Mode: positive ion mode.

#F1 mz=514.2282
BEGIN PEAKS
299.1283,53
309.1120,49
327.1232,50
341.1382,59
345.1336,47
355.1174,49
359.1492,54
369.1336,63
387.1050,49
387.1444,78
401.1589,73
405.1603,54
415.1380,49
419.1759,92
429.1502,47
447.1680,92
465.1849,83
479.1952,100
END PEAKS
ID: Composition C24H36NO11+; not identified further. A better scan would help confirm this. RT = 6.2 min

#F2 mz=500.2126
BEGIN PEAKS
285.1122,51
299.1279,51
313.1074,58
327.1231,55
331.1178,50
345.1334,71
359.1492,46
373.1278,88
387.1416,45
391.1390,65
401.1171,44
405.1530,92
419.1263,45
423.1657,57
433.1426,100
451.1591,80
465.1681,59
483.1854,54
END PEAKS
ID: Composition C23H34NO11+; not identified further. A better scan would help confirm this. Estimated probability 0.97. RT = 6.2 min.
Assigned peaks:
- 359.1492 C20H23O6+
- 373.1278 C20H21O7+
- 391.1390 C20H23O8+
- 405.1530 C21H25O8+ (C2H9NO3 lost)
- 423.1657 C21H27O9+ (C2H7NO2 lost)
- 451.1591 C22H27O10+ (CH7NO lost)
- 483.1854 C23H31O11+ (NH3 lost)

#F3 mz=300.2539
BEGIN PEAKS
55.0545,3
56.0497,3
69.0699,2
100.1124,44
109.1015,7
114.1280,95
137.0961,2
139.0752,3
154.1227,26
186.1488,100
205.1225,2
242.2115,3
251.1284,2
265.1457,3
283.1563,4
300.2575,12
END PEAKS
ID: Tentative composition C17H34NO3+. Estimated probability 0.86. RT = 6.4 min.
Assigned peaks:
- 100.1124 C6H14N+
- 109.1015 C8H13+
- 114.1280 C7H16N+
- 154.1227 C9H16NO+
- 186.1488 C10H20NO2+

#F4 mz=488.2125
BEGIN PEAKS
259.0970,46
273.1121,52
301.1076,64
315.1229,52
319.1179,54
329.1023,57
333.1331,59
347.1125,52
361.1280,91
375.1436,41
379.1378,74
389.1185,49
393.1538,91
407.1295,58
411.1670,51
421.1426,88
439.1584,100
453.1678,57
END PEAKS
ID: Tentative composition C22H34NO11+. Estimated probability 0.78. RT = 6.4 min.
Assigned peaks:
- 259.0970 C15H15O4+
- 361.1280 C19H21O7+
- 375.1436 C20H23O7+
- 379.1378 C19H23O8+
- 393.1538 C20H25O8+ (C2H9NO3 lost)
- 411.1670 C20H27O9+ (C2H7NO2 lost)
- 439.1584 C21H27O10+ (CH7NO lost)

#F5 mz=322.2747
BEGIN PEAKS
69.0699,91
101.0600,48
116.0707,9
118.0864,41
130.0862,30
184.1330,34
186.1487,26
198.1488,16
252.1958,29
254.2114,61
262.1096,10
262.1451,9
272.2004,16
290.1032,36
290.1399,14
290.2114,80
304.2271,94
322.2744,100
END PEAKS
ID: Composition C20H36NO2+; not identified further. Estimated probability 0.99. RT = 6.5 min.
Assigned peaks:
- 69.0699 C5H9+
- 101.0600 C5H9O2+
- 116.0707 C5H10NO2+
- 118.0864 C5H12NO2+
- 130.0862 C6H12NO2+
- 184.1330 C10H18NO2+
- 186.1487 C10H20NO2+
- 198.1488 C11H20NO2+
- 252.1958 C15H26NO2+ (C5H10 lost)
- 254.2114 C15H28NO2+ (C5H8 lost)
- 322.2744 C20H36NO2+ precursor

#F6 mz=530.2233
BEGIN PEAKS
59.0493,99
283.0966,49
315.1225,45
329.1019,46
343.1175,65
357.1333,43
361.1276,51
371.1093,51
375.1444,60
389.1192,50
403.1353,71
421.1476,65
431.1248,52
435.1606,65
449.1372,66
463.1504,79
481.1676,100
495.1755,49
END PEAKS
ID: Tentative composition C24H36NO12+. RT = 6.6 min

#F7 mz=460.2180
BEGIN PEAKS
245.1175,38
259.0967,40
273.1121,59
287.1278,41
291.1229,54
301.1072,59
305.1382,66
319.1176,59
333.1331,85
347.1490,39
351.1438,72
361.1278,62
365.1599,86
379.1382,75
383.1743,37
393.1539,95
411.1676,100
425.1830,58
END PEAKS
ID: C21H34NO10+; most likely C21H30O10 as [M+NH4]+. No structure assigned. Estimated probability 0.91. RT = 6.7 min.
Assigned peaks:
- 245.1175 C15H17O3+
- 333.1331 C18H21O6+
- 347.1490 C19H23O6+
- 351.1438 C18H23O7+
- 361.1278 C19H21O7+ (C2H13NO3 lost)
- 365.1599 C19H25O7+ (C2H9NO3 lost)
- 379.1382 C19H23O8+ (C2H11NO2 lost)
- 393.1539 C20H25O8+ (CH9NO2 lost)

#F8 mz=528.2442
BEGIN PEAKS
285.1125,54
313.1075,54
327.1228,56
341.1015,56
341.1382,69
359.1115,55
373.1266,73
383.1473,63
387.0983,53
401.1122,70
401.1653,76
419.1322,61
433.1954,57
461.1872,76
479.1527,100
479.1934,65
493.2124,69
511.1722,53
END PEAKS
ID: Tentative composition C25H38NO11+. Some main peaks are unassigned, so the spectrum may be mixed. RT = 6.7 min

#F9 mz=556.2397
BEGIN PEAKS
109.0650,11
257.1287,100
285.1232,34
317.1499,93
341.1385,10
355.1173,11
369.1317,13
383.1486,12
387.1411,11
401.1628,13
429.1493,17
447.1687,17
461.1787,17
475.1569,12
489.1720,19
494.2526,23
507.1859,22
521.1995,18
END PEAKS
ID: Low-mass fragments fit 109.0650 C7H9O+. No confident formula. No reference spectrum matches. RT = 6.8 min

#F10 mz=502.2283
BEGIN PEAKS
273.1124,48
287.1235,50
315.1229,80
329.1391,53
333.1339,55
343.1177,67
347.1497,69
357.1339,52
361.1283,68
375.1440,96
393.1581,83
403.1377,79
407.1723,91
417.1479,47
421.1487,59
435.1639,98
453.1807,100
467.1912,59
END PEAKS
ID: Likely calcium adduct ion: CaC18H39N4O8Na+. Estimated probability 0.50. RT = 6.8 min

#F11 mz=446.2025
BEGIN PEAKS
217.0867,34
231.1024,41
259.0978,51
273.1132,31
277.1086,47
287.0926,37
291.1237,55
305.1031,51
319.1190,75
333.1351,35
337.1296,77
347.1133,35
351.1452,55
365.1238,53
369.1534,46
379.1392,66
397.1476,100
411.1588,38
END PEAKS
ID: C20H32NO10+; most likely C20H28O10 as [M+NH4]+. No structure assigned. Estimated probability 0.95. RT = 6.9 min.
Assigned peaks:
- 217.0867 C13H13O3+
- 231.1024 C14H15O3+
- 319.1190 C17H19O6+
- 337.1296 C17H21O7+
- 347.1133 C18H19O7+ (C2H13NO3 lost)
- 351.1452 C18H23O7+ (C2H9NO3 lost)
- 365.1238 C18H21O8+ (C2H11NO2 lost)
- 369.1534 C18H25O8+ (C2H7NO2 lost)
- 379.1392 C19H23O8+ (CH9NO2 lost)

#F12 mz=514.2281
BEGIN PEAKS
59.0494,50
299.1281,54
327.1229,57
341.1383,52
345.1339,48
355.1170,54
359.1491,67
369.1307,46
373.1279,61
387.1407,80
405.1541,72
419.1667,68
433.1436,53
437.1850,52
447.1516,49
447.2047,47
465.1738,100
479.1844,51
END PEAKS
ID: Tentative composition C24H36NO11+. A better scan would help confirm this. RT = 7.1 min

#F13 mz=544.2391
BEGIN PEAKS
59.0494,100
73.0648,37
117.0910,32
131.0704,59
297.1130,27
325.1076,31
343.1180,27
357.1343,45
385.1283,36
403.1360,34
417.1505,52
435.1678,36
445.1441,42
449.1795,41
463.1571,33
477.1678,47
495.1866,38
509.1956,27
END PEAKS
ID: Low-mass fragments fit 131.0704 C6H11O3+, 117.0910 C6H13O2+, 73.0648 C4H9O+, 59.0494 C3H7O+. No confident formula. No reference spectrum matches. RT = 7.1 min

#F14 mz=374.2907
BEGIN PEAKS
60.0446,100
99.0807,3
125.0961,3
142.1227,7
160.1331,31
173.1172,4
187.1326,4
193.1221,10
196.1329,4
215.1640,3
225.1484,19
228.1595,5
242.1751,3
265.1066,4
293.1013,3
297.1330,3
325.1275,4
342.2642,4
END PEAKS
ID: C20H40NO5+; most likely C20H39NO5 as [M+H]+. No structure assigned. Estimated probability 0.76. RT = 7.1 min.
Assigned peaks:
- 60.0446 C2H6NO+
- 142.1227 C8H16NO+
- 160.1331 C8H18NO2+
- 193.1221 C12H17O2+
- 228.1595 C12H22NO3+
- 342.2642 C19H36NO4+ (CH4O lost)

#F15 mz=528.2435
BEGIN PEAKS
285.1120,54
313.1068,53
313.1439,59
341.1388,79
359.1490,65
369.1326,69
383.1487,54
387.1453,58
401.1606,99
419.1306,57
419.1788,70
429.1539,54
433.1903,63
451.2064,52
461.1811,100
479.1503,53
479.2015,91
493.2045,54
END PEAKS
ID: Tentative composition C25H38NO11+. RT = 7.1 min

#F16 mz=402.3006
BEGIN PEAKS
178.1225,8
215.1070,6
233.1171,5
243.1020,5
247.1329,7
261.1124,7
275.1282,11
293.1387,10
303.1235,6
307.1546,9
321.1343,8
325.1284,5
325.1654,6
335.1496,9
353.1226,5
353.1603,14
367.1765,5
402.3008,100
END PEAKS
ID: No confident formula. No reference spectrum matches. RT = 7.3 min

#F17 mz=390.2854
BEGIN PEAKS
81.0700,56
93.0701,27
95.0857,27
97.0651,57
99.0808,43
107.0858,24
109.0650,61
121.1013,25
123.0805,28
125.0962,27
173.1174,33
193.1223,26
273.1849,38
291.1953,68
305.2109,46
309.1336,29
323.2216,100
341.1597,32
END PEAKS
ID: C20H40NO6+; most likely C20H36O6 as [M+NH4]+. No structure assigned. Estimated probability 0.87. RT = 7.4 min.
Assigned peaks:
- 81.0700 C6H9+
- 93.0701 C7H9+
- 95.0857 C7H11+
- 97.0651 C6H9O+
- 99.0808 C6H11O+
- 107.0858 C8H11+
- 109.0650 C7H9O+
- 121.1013 C9H13+
- 125.0962 C8H13O+
- 173.1174 C9H17O3+
- 193.1223 C12H17O2+
- 273.1849 C18H25O2+
- 291.1953 C18H27O3+ (C2H13NO3 lost)
- 305.2109 C19H29O3+ (CH11NO3 lost)
- 323.2216 C19H31O4+ (CH9NO2 lost)

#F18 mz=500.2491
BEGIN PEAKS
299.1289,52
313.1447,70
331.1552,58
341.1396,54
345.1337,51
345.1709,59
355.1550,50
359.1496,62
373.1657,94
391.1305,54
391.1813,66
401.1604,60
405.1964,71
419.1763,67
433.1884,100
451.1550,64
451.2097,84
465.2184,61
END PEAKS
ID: Tentative composition C24H38NO10+. A better scan would help confirm this. Some main peaks are unassigned, so the spectrum may be mixed. RT = 7.5 min

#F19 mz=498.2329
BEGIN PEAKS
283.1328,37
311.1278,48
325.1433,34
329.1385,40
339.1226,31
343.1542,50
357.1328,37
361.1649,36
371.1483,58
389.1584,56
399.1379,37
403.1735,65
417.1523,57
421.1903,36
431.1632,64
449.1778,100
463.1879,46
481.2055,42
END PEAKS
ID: C24H36NO10+; most likely C24H32O10 as [M+NH4]+. No structure assigned. RT = 7.5 min

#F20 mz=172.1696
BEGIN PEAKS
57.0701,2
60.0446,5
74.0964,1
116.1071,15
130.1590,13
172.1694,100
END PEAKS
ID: [M+H]+ of C10H21NO, probably N,N-Dibutylacetamide, CCCCN(CCCC)C(C)=O. Estimated probability 0.71. RT = 7.5 min.
Assigned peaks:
- 57.0701 C4H9+ from *CCCC
- 60.0446 C2H6NO+
- 74.0964 C4H12N+ (C6H10O lost)
- 116.1071 C6H14NO+ from *N(CCCC)C(C)=O
- 130.1590 C8H20N+ (C2H2O lost)
- 172.1694 C10H22NO+ precursor
Structure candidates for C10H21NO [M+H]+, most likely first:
- N,N-Dibutylacetamide, CCCCN(CCCC)C(C)=O: 0.71
- none of these: 0.29

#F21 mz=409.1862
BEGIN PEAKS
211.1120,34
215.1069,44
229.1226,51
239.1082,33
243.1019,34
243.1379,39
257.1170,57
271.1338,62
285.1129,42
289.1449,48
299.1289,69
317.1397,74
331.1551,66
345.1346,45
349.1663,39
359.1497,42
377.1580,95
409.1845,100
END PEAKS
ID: C21H29O8+; most likely C21H28O8 as [M+H]+. No structure assigned. Estimated probability 0.91. RT = 7.6 min.
Assigned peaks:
- 211.1120 C15H15O+
- 215.1069 C14H15O2+
- 229.1226 C15H17O2+
- 243.1019 C15H15O3+
- 243.1379 C16H19O2+
- 257.1170 C16H17O3+
- 271.1338 C17H19O3+
- 289.1449 C17H21O4+
- 299.1289 C18H19O4+
- 317.1397 C18H21O5+ (C3H8O3 lost)
- 331.1551 C19H23O5+ (C2H6O3 lost)
- 345.1346 C19H21O6+ (C2H8O2 lost)
- 349.1663 C19H25O6+ (C2H4O2 lost)
- 359.1497 C20H23O6+ (CH6O2 lost)
- 409.1845 C21H29O8+ precursor

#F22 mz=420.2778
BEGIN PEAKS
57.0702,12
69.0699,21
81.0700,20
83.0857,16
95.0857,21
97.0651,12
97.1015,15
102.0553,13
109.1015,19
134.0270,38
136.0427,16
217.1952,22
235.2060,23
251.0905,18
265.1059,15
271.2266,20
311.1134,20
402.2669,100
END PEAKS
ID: Tentative composition C21H42NO5S+. Estimated probability 0.57. RT = 7.6 min.
Assigned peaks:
- 57.0702 C4H9+
- 69.0699 C5H9+
- 81.0700 C6H9+
- 83.0857 C6H11+
- 95.0857 C7H11+
- 97.0651 C6H9O+
- 97.1015 C7H13+
- 102.0553 C4H8NO2+
- 109.1015 C8H13+
- 134.0270 C4H8NO2S+
- 136.0427 C4H10NO2S+
- 217.1952 C16H25+
- 235.2060 C16H27O+
- 271.2266 C16H31O3+
- 402.2669 C21H40NO4S+ (H2O lost)

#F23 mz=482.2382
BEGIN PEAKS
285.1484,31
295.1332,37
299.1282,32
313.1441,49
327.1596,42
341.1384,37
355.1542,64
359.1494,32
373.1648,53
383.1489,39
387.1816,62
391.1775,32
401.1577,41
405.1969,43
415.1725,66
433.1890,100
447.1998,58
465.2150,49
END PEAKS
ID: Composition C24H36NO9+; not identified further. RT = 7.6 min

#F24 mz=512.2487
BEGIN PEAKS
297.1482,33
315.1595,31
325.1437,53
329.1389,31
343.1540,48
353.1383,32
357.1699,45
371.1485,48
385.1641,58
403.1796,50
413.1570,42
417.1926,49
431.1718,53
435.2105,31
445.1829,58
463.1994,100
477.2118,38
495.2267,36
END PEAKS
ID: Tentative composition C25H38NO10+. RT = 7.7 min

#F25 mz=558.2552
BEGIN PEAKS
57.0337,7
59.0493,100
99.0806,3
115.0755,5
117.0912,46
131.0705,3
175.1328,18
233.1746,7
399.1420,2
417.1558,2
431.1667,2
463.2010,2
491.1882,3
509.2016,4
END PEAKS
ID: Low-mass fragments fit 117.0912 C6H13O2+, 59.0493 C3H7O+, 57.0337 C3H5O+. No confident formula. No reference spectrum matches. RT = 7.7 min

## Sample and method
Listed for the study as a whole: environmental samples, Synechococcus
MS platform: Q Exactive
Method: positive mode, Q Exactive, MS2 DDA
Material: marine DOM extract with 45 ug/mL algae extract added
Data set: DOM LCMS Interlab Ring Trial - Lab 2
Tags: Interlab DOM LCMS ring trial
Repository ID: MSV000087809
